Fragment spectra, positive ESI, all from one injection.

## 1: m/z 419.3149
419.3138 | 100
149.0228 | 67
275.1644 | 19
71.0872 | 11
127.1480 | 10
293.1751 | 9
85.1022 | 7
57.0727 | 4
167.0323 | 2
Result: [M+H]+ of C26H42O4; probably Diisononyl phthalate, CC(C)CCCCCCOC(=O)c1ccccc1C(=O)OCCCCCCC(C)C or a near isomer. Likely class: Benzene and substituted derivatives. (p = 0.76). Observed at 298 s.
Annotated peaks: 127.1480: C9H19+; 149.0228: C8H5O3+; 275.1644: C17H23O3+; 293.1751: C17H25O4+; 419.3138: precursor
Ranked candidates for C26H42O4 [M+H]+: Diisononyl phthalate, CC(C)CCCCCCOC(=O)c1ccccc1C(=O)OCCCCCCC(C)C: 0.76; Bis(3,5,5-trimethylhexyl) phthalate, CC(CCOC(=O)c1ccccc1C(=O)OCCC(C)CC(C)(C)C)CC(C)(C)C: 0.08; other: 0.16

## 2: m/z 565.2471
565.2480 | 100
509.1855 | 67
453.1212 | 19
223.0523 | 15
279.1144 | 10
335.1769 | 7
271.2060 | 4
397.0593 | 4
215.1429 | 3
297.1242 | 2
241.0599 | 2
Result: Best ion formula, uncertain: C29H43O7P2+. (p = 0.58). Observed at 283 s.
Annotated peaks: 215.1429: C15H19O+; 223.0523: C11H12O3P+; 271.2060: C19H27O+; 279.1144: C15H20O3P+; 397.0593: C17H19O7P2+; 453.1212: C21H27O7P2+; 509.1855: C25H35O7P2+ loss of C4H8; 565.2480: precursor

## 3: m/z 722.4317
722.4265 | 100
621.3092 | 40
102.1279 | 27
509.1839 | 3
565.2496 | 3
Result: By mass alone: 102.1279 C6H16N+. Tentative formulas, best first: C35H64NO14+ 0.16. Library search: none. Observed at 280 s.

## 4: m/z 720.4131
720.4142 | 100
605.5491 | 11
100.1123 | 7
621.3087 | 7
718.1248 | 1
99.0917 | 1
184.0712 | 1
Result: By mass alone: 100.1123 C6H14N+, 99.0917 C5H11N2+. No confident formula. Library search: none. Observed at 282 s.

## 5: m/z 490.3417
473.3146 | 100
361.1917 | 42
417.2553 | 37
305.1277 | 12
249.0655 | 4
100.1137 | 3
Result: Best ion formula, uncertain: C29H49NO3P+. (p = 0.64). Observed at 281 s.
Annotated peaks: 361.1917: C21H30O3P+; 417.2553: C25H38O3P+ loss of C4H11N; 473.3146: C29H46O3P+ loss of NH3
Ranked candidates for C29H45O3P [M+NH4]+: bis(2,4-ditert-butylphenyl) methyl phosphite, COP(Oc1ccc(C(C)(C)C)cc1C(C)(C)C)Oc1ccc(C(C)(C)C)cc1C(C)(C)C: 0.30; CC(C)(C)c1ccc(OP(C)(=O)Oc2ccc(C(C)(C)C)cc2C(C)(C)C)c(C(C)(C)C)c1: 0.11; other: 0.59

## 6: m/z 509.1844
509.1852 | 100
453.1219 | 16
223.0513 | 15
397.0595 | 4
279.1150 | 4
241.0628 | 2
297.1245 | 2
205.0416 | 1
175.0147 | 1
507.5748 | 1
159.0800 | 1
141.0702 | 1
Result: Likely metal adduct ion. (p = 0.66). Observed at 289 s.

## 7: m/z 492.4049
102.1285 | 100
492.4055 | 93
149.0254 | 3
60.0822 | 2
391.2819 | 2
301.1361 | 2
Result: Best ion formula, uncertain: C30H54NO4+. (p = 0.81). Observed at 299 s.

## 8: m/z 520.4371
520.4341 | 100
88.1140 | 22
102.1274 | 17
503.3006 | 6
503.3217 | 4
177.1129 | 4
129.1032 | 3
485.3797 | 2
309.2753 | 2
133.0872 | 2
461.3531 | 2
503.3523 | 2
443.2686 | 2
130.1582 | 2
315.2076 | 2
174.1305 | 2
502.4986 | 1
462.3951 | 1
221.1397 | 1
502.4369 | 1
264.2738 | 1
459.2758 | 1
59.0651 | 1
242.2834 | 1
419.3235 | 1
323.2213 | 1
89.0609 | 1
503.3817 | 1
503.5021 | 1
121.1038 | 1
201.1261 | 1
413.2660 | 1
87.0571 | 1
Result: By mass alone: 130.1582 C8H20N+, 102.1274 C6H16N+. No confident formula. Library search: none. Observed at 299 s.

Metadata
Sample origin: Mus musculus
Sample metadata: treatment: high-fat diet, diet reversed to control; strain: C57BL/6; material: sciatic nerve; time: 24 weeks of age
Study: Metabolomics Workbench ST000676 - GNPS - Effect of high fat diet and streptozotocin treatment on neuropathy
